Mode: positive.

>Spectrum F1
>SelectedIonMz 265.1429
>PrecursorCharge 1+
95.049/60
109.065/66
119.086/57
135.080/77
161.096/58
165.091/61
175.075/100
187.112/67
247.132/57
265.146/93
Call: Likely formula C15H20O4 ([M+H]+, ion C15H21O4+). RT = 1.4 min

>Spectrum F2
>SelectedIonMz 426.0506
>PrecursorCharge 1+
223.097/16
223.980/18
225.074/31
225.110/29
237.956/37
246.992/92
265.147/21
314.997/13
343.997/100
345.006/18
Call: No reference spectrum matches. No confident formula. RT = 1.4 min

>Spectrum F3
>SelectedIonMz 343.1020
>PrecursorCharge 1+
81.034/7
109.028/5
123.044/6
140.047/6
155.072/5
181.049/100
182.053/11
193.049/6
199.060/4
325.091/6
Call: Assigned ions: 325.091 C15H17O8+, 193.049 C10H9O4+, 181.049 C9H9O4+, 123.044 C7H7O2+, 109.028 C6H5O2+, 81.034 C5H5O+. [M+H-H2O]+ of C15H20O10; a weak lead is COc1cc(C(=O)OCC2OC(O)C(O)C(O)C2O)cc(OC)c1O or something close to it. Likely class: Tannins. RT = 1.4 min.
Possible structures for C15H20O10 [M+H-H2O]+ (probability): COc1cc(C(=O)OCC2OC(O)C(O)C(O)C2O)cc(OC)c1O: 35%; Benzoic acid + 1O, 2MeO, O-Hex, COc1cc(C(=O)OC2OC(CO)C(O)C(O)C2O)cc(OC)c1O: 5%; something else: 60%

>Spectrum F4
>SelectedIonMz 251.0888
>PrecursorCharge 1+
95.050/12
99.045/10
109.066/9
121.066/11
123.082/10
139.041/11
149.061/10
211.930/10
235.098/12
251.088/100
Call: The ion is C11H16NaO5+. Another ion of the same compound would help confirm this. RT = 1.4 min

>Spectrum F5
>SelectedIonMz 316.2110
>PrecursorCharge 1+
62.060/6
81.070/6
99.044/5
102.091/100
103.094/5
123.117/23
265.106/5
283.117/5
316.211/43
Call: Likely formula C16H29NO5 ([M+H]+, ion C16H30NO5+). Likely class: Fatty Acyls. RT = 1.5 min.
Possible structures for C16H29NO5 [M+H]+ (probability): COC(=O)CCC(=O)OCCN1C(C)(C)CC(O)CC1(C)C: 11%; CC1(C)CC(OC(=O)CCCC(=O)O)CC(C)(C)N1CCO (in silico): 3%; COC(=O)CCC(=O)OC1CC(C)(C)N(CCO)C(C)(C)C1 (in silico): 3%; something else: 83%

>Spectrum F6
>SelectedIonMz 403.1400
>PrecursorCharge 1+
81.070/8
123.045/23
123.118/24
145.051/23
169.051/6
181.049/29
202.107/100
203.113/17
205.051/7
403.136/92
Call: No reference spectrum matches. Formula candidates: C22H19N4O4+ (score 0.12, explains 83%). By mass alone: 123.118 C9H15+, 81.070 C6H9+. RT = 1.5 min

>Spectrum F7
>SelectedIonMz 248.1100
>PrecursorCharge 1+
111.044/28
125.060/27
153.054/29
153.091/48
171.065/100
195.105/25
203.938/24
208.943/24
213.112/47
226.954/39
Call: Tentative composition C13H15N2O3+. What was isolated is the M+1 isotope of that ion. RT = 1.5 min

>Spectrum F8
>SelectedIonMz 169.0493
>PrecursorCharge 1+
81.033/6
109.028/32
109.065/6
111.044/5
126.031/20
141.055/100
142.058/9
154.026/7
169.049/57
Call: Peaks explained: 141.055 C7H9O3+, 109.028 C6H5O2+. Likely formula C8H8O4 ([M+H]+, ion C8H9O4+). RT = 1.5 min.
Possible structures for C8H8O4 [M+H]+ (probability): 2,6-Dimethoxyquinone, COC1=CC(=O)C=C(OC)C1=O: 30%; 2,5-Dimethoxy-1,4-benzoquinone, COC1=CC(=O)C(OC)=CC1=O: 17%; 4,5-dimethoxycyclohexa-3,5-diene-1,2-dione, COC1=CC(=O)C(=O)C=C1OC: 9%; 3,5-dimethoxycyclohexa-3,5-diene-1,2-dione, COC1=CC(=O)C(=O)C(OC)=C1: 5%; something else: 39%

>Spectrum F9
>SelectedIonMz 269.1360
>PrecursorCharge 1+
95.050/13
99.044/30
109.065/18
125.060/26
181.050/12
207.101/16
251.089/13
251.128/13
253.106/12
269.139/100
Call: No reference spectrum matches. Formula candidates: C14H21O5+ (score 0.47, explains 73%). RT = 1.5 min

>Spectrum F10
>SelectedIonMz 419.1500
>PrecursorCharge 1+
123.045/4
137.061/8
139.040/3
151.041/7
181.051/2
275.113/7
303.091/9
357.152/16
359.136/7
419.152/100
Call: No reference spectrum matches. No confident formula. RT = 1.5 min

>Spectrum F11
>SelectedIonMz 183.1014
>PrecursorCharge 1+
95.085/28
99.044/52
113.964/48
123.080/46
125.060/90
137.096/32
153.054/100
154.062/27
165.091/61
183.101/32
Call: Fragments: 165.091 C10H13O2+, 153.054 C8H9O3+, 125.060 C7H9O2+. Likely formula C10H14O3 ([M+H]+, ion C10H15O3+). RT = 1.5 min

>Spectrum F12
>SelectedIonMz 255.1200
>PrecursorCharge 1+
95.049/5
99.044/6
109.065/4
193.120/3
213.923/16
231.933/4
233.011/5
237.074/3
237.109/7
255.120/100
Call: Main product ions: 237.109 C11H18NaO4+, 99.044 C5H7O2+, 95.049 C6H7O+. Tentative composition C11H20NaO5+. RT = 1.5 min

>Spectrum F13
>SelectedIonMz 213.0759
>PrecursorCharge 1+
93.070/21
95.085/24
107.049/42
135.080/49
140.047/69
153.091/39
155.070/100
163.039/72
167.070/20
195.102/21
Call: Tentatively Danielone, COc1cc(C(=O)CO)cc(OC)c1O (C10H12O5, [M+H]+). RT = 1.5 min.
Possible structures for C10H12O5 [M+H]+ (probability): Danielone, COc1cc(C(=O)CO)cc(OC)c1O: 64%; something else: 36%

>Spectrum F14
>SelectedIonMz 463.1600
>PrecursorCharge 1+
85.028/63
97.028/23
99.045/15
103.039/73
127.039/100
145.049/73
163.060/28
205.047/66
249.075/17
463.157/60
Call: Likely formula C21H28O10 ([M+Na]+, ion C21H28NaO10+). A better scan would help confirm this. RT = 1.5 min.
Possible structures for C21H28O10 [M+Na]+ (probability): COc1cc(C(O)C(CO)Oc2c(OC)cc(C(O)C(O)CO)cc2OC)ccc1O: 17%; something else: 83%

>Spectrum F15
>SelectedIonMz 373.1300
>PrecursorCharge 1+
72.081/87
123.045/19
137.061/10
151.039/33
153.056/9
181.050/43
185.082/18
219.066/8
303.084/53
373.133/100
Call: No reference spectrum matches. No confident formula. By mass alone: 72.081 C4H10N+. RT = 1.5 min

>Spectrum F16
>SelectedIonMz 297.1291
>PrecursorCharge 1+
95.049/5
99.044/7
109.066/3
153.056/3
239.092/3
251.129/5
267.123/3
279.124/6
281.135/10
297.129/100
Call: Tentative composition C14H21N2O3S+. A better scan would help confirm this. RT = 1.5 min

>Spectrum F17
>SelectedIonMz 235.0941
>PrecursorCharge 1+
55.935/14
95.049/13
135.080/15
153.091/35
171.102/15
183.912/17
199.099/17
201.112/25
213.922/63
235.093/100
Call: Main product ions: 171.102 C9H15O3+, 95.049 C6H7O+. Likely formula C11H16O4 ([M+Na]+, ion C11H16NaO4+). RT = 1.5 min

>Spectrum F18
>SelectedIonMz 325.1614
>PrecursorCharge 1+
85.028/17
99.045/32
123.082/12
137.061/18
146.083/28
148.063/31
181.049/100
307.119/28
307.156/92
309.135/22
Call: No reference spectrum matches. Formula candidates: C17H25O6+ (score 0.09, explains 75%). By mass alone: 99.045 C5H7O2+, 85.028 C4H5O2+. RT = 1.6 min

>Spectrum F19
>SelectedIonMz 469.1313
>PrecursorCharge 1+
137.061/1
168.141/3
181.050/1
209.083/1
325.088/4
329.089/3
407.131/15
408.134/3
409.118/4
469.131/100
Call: Peaks explained: 407.131 C18H24NaO9+, 329.089 C14H17O9+, 325.088 C13H18NaO8+, 181.050 C9H9O4+, 137.061 C8H9O2+. [M+Na]+ of C19H26O12; a weak lead is COc1cc(OC2OC(COC(=O)CC(C)(O)CC(=O)O)C(O)C(O)C2O)ccc1O or something close to it. RT = 1.6 min.
Possible structures for C19H26O12 [M+Na]+ (probability): COc1cc(OC2OC(COC(=O)CC(C)(O)CC(=O)O)C(O)C(O)C2O)ccc1O: 51%; something else: 49%

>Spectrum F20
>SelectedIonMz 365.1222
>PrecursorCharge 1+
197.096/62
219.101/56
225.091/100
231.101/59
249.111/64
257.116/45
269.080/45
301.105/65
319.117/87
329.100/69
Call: Tentative composition C18H21O8+. RT = 1.6 min

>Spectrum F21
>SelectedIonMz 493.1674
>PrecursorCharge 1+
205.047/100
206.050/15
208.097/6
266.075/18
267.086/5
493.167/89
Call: Likely formula C22H30O11 ([M+Na]+, ion C22H30NaO11+). A better scan would help confirm this. RT = 1.6 min.
Possible structures for C22H30O11 [M+Na]+ (probability): COc1cc(C(O)C(CO)Oc2c(OC)cc(C(O)C(O)CO)cc2OC)cc(OC)c1O (in silico): 16%; something else: 84%

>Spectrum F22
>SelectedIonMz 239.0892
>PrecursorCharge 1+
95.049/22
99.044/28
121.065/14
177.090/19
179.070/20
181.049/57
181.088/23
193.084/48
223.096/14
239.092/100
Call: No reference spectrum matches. No confident formula. Mass differences fit CH2O2 to 193.084. RT = 1.6 min

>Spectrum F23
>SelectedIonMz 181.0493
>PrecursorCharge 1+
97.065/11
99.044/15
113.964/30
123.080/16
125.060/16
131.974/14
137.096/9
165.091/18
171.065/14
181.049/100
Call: The ion is C9H9O4+. RT = 1.6 min

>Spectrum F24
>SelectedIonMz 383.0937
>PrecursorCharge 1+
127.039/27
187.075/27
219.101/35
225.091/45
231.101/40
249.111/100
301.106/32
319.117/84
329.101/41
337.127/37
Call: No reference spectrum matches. Formula candidates: C17H19O10+ (score 0.11, explains 81%). RT = 1.6 min

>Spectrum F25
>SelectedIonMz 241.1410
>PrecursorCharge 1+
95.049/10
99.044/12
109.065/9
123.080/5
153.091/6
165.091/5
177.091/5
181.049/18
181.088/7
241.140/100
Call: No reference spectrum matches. No confident formula. RT = 1.6 min

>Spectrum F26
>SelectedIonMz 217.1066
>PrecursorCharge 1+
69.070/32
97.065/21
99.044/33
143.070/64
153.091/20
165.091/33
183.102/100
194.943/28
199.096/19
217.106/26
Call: Likely formula C10H16O5 ([M+H]+, ion C10H17O5+). RT = 1.6 min

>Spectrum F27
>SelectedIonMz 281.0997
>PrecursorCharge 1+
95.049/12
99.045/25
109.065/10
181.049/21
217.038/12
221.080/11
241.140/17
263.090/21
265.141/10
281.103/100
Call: Likely formula C14H16O6 ([M+H]+, ion C14H17O6+). A better scan would help confirm this. RT = 1.6 min

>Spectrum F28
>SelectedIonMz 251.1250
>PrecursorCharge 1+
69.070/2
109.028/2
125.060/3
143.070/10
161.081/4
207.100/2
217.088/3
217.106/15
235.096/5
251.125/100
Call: Tentative composition C12H20NaO4+. A better scan would help confirm this. RT = 1.6 min

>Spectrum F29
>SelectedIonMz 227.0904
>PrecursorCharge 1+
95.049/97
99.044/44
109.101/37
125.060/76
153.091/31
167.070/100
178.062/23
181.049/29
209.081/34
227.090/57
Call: Likely formula C11H14O5 ([M+H]+, ion C11H15O5+). A better scan would help confirm this. RT = 1.6 min

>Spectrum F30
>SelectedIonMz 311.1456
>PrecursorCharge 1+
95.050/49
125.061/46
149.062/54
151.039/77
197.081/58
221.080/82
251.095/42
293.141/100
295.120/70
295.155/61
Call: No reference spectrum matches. Formula candidates: C16H23O6+ (score 0.20, explains 68%). By mass alone: 125.061 C7H9O2+, 95.050 C6H7O+. RT = 1.6 min

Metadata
Organism or sample type: Homo sapiens
MS platform: Q Exactive
Preparation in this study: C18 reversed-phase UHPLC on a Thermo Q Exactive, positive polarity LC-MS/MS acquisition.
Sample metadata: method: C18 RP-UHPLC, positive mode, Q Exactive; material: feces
Study: ONR HumanStudy
Accession: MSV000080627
